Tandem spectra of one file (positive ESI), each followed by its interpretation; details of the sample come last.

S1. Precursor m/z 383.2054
strong (>30%): 99.0442 [C5H7O2+] 123.0417 [C5H8NaO2+] 291.2150
medium (5-30%): 81.0700 [C6H9+] 95.0494 [C6H7O+] 95.0855 [C7H11+] 109.0652 [C7H9O+] 111.0809 [C7H11O+] 121.0648 [C8H9O+] 123.0805 [C8H11O+] 135.0806 [C9H11O+] 153.0904 [C9H13O2+] 167.0690 [C7H12NaO3+] 383.2056 [C18H32NaO7+ precursor]
Result: Tentative composition C18H32NaO7+. This spectrum alone may not be enough to confirm it. RT = 202 s.
Structure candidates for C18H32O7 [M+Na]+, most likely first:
43% Tributyl citrate, CCCCOC(=O)CC(O)(CC(=O)OCCCC)C(=O)OCCCC
57% not listed

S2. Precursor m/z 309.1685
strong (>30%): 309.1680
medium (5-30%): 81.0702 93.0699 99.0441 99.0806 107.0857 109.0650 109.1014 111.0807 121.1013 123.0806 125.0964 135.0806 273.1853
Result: By mass alone: 135.0806 C9H11O+, 125.0964 C8H13O+, 123.0806 C8H11O+, 121.1013 C9H13+, 111.0807 C7H11O+, 109.1014 C8H13+, 109.0650 C7H9O+, 107.0857 C8H11+, 99.0806 C6H11O+, 99.0441 C5H7O2+, 93.0699 C7H9+, 81.0702 C6H9+. No confident formula. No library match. RT = 197 s

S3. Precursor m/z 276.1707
strong (>30%): 95.0605 [C5H7N2+] 232.1812 [C14H22N3+]
medium (5-30%): 99.0444 [C5H7O2+] 109.1014 [C8H13+] 119.0855 [C9H11+] 135.1174 [C10H15+] 137.0966 [C9H13O+] 138.1280 [C9H16N+] 149.0967 [C10H13O+] 150.1279 [C10H16N+] 199.0602 223.1709 241.1436 241.1794
Result: Tentative composition C15H22N3O2+. RT = 189 s

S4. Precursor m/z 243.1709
strong (>30%): 81.0701 [C6H9+] 123.1169 [C9H15+] 133.1013 [C10H13+] 187.1331 [C10H19O3+]
medium (5-30%): 57.0340 [C3H5O+] 67.0546 [C5H7+] 83.0857 [C6H11+] 93.0701 [C7H9+] 105.0700 [C8H9+] 111.0806 [C7H11O+] 123.0807 [C8H11O+] 151.1120 [C10H15O+] 169.1223 [C10H17O2+] 207.1381
Result: Ion C12H23N2O3+, likely [M+H]+ of C12H22N2O3; structure open. This scan alone may not settle the call. RT = 190 s

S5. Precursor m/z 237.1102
strong (>30%): 109.0649 [C7H9O+] 237.1104 [C11H18NaO4+ precursor]
medium (5-30%): 81.0702 [C6H9+] 93.0701 [C7H9+] 95.0855 [C7H11+] 99.0443 [C5H7O2+] 119.0858 [C9H11+] 123.0807 [C8H11O+] 131.0858 [C10H11+] 133.1017 [C10H13+] 135.0808 [C9H11O+] 137.0961 [C9H13O+] 159.1171 219.1382
Result: Ion C11H18NaO4+, likely [M+Na]+ of C11H18O4; structure open. This scan alone may not settle the call. RT = 201 s

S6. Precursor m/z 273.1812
strong (>30%): 168.1384 [C10H18NO+] 237.1600 [C13H21N2O2+] 255.1707 [C13H23N2O3+]
medium (5-30%): 81.0700 [C6H9+] 93.0700 [C7H9+] 194.1542 [C12H20NO+] 273.1829 [C13H25N2O4+ precursor]
weak (<5%): 67.0547 [C5H7+] 95.0857 [C7H11+] 107.0858 [C8H11+] 109.0651 [C7H9O+] 186.1497 [C10H20NO2+] 212.1655 [C12H22NO2+] 237.1840
Result: Tentative composition C13H25N2O4+. This scan alone may not settle the call. RT = 188 s

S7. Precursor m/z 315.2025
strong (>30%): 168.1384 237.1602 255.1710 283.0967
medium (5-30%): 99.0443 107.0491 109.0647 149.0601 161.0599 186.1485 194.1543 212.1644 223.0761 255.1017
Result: By mass alone: 168.1384 C10H18NO+, 109.0647 C7H9O+, 107.0491 C7H7O+, 99.0443 C5H7O2+. No confident formula. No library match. RT = 182 s

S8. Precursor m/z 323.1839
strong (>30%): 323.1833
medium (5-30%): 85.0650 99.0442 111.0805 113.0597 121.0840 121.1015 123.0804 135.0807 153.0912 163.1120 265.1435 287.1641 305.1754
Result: By mass alone: 163.1120 C11H15O+, 153.0912 C9H13O2+, 135.0807 C9H11O+, 123.0804 C8H11O+, 121.1015 C9H13+, 113.0597 C6H9O2+, 111.0805 C7H11O+, 99.0442 C5H7O2+, 85.0650 C5H9O+. No confident formula. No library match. RT = 200 s

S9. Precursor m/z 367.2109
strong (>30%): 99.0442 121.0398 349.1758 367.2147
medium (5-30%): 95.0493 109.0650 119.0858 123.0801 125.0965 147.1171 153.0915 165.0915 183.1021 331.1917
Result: By mass alone: 165.0915 C10H13O2+, 153.0915 C9H13O2+, 147.1171 C11H15+, 125.0965 C8H13O+, 119.0858 C9H11+, 109.0650 C7H9O+, 99.0442 C5H7O2+, 95.0493 C6H7O+. No confident formula. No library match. RT = 193 s

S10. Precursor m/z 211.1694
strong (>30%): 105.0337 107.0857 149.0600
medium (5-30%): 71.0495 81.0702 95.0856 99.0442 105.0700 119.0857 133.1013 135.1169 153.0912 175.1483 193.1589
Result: Ion C13H23O2+, likely [M+H]+ of C13H22O2; structure open. RT = 188 s

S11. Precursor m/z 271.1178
strong (>30%): 99.0442 [C5H7O2+]
medium (5-30%): 71.0495 [C4H7O+] 81.0703 [C6H9+] 95.0857 [C7H11+] 123.0805 [C8H11O+] 165.0700 183.0807 211.0757 235.1324 271.1187 [C13H19O6+ precursor]
weak (<5%): 93.0701 121.0649 193.1220 217.1231
Result: Tentative composition C13H19O6+. Another ion of the same compound would help confirm this. RT = 186 s

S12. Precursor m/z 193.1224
strong (>30%): 99.0442 [C5H7O2+] 105.0701 [C8H9+] 133.0650 [C9H9O+] 133.1012 [C10H13+] 135.0806 [C9H11O+] 161.0599
medium (5-30%): 83.0860 [C6H11+] 93.0702 [C7H9+] 107.0856 [C8H11+] 119.0860 [C9H11+] 147.1171 [C11H15+] 151.1119 [C10H15O+] 175.1115 [C12H15O+] 193.1227 [C12H17O2+ precursor]
Result: Ion formula C12H17O2+; adduct and structure open. RT = 184 s

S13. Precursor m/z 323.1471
strong (>30%): 323.1469 [C15H24NaO6+ precursor]
medium (5-30%): 81.0701 [C6H9+] 93.0700 [C7H9+] 97.0648 [C6H9O+] 99.0441 [C5H7O2+] 107.0856 [C8H11+] 109.0649 [C7H9O+] 121.0648 [C8H9O+] 123.0805 [C8H11O+] 137.0598 [C8H9O2+] 149.0968 [C10H13O+] 153.0914 [C9H13O2+] 165.0550 [C9H9O3+] 305.1746
Result: Ion C15H24NaO6+, likely [M+Na]+ of C15H24O6; structure open. RT = 198 s

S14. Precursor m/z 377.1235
strong (>30%): 151.0392 [C8H7O3+] 178.0626 [C10H10O3+•] 181.0499 [C9H9O4+] 196.0733 [C10H12O4+•]
medium (5-30%): 125.0966 [C8H13O+] 131.0498 [C9H7O+] 137.0604 [C8H9O2+] 147.0446 [C9H7O2+] 151.0765 [C9H11O2+] 153.0546 [C8H9O3+] 163.0763 [C10H11O2+] 179.0708 [C10H11O3+] 195.0663 [C10H11O4+] 327.1224
Result: Ion C19H21O8+, likely [M+H]+ of C19H20O8; structure open. RT = 199 s

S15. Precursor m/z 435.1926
strong (>30%): 107.0493 [C7H7O+] 121.0398 [C6H5N2O+] 133.0649 [C9H9O+] 417.1814 [C25H25N2O4+] 435.1907 [C25H27N2O5+ precursor]
medium (5-30%): 139.0502 [C6H7N2O2+] 245.1383
weak (<5%): 167.0700 [C9H11O3+]
Result: Tentative composition C25H27N2O5+. RT = 202 s

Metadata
Organism or sample type: Homo sapiens
MS platform: Q Exactive
Study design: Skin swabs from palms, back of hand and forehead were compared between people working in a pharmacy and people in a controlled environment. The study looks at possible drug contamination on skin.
Material: skin swab
Project: Pharm vs Control Skin study
Repository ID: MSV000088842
